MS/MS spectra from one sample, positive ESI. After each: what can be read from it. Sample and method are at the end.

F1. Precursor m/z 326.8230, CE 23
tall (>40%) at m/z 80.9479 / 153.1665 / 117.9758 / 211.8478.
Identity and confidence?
Reads as inorganic or metal-containing ion. Retention time: 85 s.

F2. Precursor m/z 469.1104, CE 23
tall (>40%) at m/z 469.1103 [precursor].
medium (10-40%) at m/z 203.0853 [C16H11+].
short (<10%) at m/z 276.8851 / 413.7268 / 62.9544 / 448.0612 / 290.0621.
What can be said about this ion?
Best ion formula, uncertain: C22H22NaO10+. Retention time: 95 s.

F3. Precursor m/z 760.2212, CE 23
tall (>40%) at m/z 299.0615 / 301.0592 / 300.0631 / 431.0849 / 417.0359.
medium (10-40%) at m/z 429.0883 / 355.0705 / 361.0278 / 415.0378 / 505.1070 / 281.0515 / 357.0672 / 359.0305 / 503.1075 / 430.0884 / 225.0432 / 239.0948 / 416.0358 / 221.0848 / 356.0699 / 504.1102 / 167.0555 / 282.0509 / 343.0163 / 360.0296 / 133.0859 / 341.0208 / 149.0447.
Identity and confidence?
Unknown. Retention time: 98 s.

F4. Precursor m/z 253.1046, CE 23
tall (>40%) at m/z 253.1047 [precursor].
short (<10%) at m/z 235.1310 / 195.0988 [C9H16NaO3+] / 191.1042 [C10H16NaO2+] / 149.1880 / 209.1150 [C10H18NaO3+] / 226.9122 / 235.0945 [C11H16NaO4+] / 178.0173 / 193.0844 [C9H14NaO3+].
Identity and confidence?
Best ion formula, uncertain: C11H18NaO5+. The spectrum may be mixed. Retention time: 100 s.

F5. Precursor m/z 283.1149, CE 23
tall (>40%) at m/z 283.1151 [precursor].
short (<10%) at m/z 265.1060 / 165.0545 [C9H9O3+] / 83.0492 [C5H7O+] / 195.0988 [C9H16NaO3+] / 133.0857 [C6H13O3+] / 89.0598 [C4H9O2+] / 196.7708.
Which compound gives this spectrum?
Best ion formula, uncertain: C12H20NaO6+. This scan alone may not settle the call. Retention time: 107 s.

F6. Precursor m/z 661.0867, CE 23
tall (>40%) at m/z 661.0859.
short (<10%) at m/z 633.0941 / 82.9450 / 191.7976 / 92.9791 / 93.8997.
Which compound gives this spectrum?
Reads as inorganic or metal-containing ion. Retention time: 171 s.

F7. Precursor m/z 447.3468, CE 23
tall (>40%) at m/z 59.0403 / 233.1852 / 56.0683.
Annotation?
Best ion formula, uncertain: C28H47O4+. Much of the strong signal is not assigned to this ion. Retention time: 208 s.

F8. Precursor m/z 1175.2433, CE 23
tall (>40%) at m/z 1175.2415 [precursor].
short (<10%) at m/z 791.1587 / 983.2052 [C52H39O20+] / 984.2092 / 599.1174 / 917.2474 / 342.8948.
What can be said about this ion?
Best ion formula, uncertain: C60H48NaO24+. This ion alone may not settle the call. Retention time: 239 s.

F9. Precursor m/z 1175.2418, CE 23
tall (>40%) at m/z 1175.2418 [precursor].
short (<10%) at m/z 791.1609 [C42H31O16+] / 983.1985.
Identity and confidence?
[M+Na]+ of C60H48O24; best candidate, uncertain: O=C1OCCOC(=O)c2ccc(cc2)C(=O)OCCOC(=O)c2ccc(cc2)C(=O)OCCOC(=O)c2ccc(cc2)C(=O)OCCOC(=O)c2ccc(cc2)C(=O)OCCOC(=O)c2ccc(cc2)C(=O)OCCOC(=O)c2ccc1cc2. This ion alone may not settle the call. Retention time: 249 s.

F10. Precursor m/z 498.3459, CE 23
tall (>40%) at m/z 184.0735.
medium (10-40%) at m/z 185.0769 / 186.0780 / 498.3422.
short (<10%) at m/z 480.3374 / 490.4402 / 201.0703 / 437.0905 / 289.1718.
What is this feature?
Best ion formula, uncertain: C24H51NO7P+. The selected precursor is its M+2 isotope peak. Retention time: 257 s.

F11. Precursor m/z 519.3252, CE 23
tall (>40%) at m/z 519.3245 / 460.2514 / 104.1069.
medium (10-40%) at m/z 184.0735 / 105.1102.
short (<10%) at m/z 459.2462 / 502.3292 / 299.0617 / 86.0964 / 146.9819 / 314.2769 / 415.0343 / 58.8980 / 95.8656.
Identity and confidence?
Ion formula C24H50NNaO7P+; adduct and structure open. The selected precursor is its M+1 isotope peak. Retention time: 267 s.

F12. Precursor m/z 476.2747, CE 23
tall (>40%) at m/z 433.2327 [C19H39NaO7P+] / 476.2755 [precursor].
medium (10-40%) at m/z 164.0082 [C2H8NNaO4P+].
short (<10%) at m/z 415.2236 / 313.2733 [C19H37O3+] / 363.1722 / 364.1752 / 67.0127 / 55.0857 / 77.9269 / 303.2751 / 315.7587 / 70.0914.
What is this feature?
A weak lead: LPE 16:0, C21H44NO7P, [M+Na]+. Retention time: 268 s.

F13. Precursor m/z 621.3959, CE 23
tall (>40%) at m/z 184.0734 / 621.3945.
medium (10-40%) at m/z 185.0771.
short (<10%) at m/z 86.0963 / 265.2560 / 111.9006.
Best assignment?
Best ion formula, uncertain: C31H59NO9P+. The selected precursor is its M+1 isotope peak. Retention time: 280 s.

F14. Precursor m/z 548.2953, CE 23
tall (>40%) at m/z 184.0733.
medium (10-40%) at m/z 548.2928 [precursor] / 104.1069 [C5H14NO+] / 461.2638 [C21H43NaO7P+] / 530.3593.
short (<10%) at m/z 443.2527 [C21H41NaO6P+] / 207.9983 [C3H8NNaO6P+] / 530.2846 / 341.3068 / 168.8721 / 505.2321 / 166.9799 / 129.9036.
Which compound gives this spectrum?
Best ion formula, uncertain: C24H48NNaO9P+. This ion alone may not settle the call. The spectrum may be mixed. Retention time: 292 s.

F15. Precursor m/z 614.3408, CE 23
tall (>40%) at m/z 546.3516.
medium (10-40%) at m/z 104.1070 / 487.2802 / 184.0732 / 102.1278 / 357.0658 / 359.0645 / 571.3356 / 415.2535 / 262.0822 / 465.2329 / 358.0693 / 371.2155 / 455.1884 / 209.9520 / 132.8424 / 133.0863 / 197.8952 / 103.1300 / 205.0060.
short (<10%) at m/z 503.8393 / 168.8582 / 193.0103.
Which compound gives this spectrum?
Not annotated. The spectrum may be mixed. Retention time: 308 s.

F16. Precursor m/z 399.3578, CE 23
tall (>40%) at m/z 115.0866 [C5H11N2O+] / 381.3493 / 371.3629 [C22H47N2O2+].
medium (10-40%) at m/z 134.1174 [C6H16NO2+] / 310.3107 [C20H40NO+] / 370.8785 / 387.2937.
short (<10%) at m/z 70.0479 / 135.1209 / 76.9371 / 352.0958 / 176.8930 / 259.2271 [C15H31O3+] / 163.0017 / 116.0706 [C5H10NO2+].
Identity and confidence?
Best ion formula, uncertain: C23H47N2O3+. The spectrum may be mixed. Retention time: 320 s.

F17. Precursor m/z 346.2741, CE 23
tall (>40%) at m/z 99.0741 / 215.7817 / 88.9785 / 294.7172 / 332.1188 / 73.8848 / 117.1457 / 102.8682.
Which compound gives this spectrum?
Ion formula C22H36NO2+; adduct and structure open. This ion alone may not settle the call. Much of the strong signal is not assigned to this ion. Retention time: 323 s.

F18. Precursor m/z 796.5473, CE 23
tall (>40%) at m/z 737.4734 [C39H71NaO9P+] / 796.5466 [precursor] / 184.0732 / 613.4800.
short (<10%) at m/z 778.5388 / 86.0967 [C5H12N+] / 332.9413 / 479.1951 / 136.0142 [CH8NNaO3P+] / 753.4761 / 514.4413 / 118.9879 / 331.6991 / 784.0905 / 98.8956.
Best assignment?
Best ion formula, uncertain: C42H80NNaO9P+. This ion alone may not settle the call. Retention time: 351 s.

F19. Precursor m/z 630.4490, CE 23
tall (>40%) at m/z 630.4487 [precursor].
medium (10-40%) at m/z 184.0733 [C5H15NO4P+] / 104.1069 [C5H14NO+].
short (<10%) at m/z 612.4362 / 133.0858 / 89.0597 / 253.1521 / 375.8548.
Identity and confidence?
A weak lead: LPC 26:3, C34H64NO7P, [M+H]+. Retention time: 352 s.

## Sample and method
Sample origin: Homo sapiens
Acquired on: Thermo Orbitrap Exploris 240
Treatment: mock infection
Time: 24 hours post infection
Material: cultured fibroblast cells
Strain: HFF-hTERT fibroblasts
Sample: infection status: Uninfected
Title: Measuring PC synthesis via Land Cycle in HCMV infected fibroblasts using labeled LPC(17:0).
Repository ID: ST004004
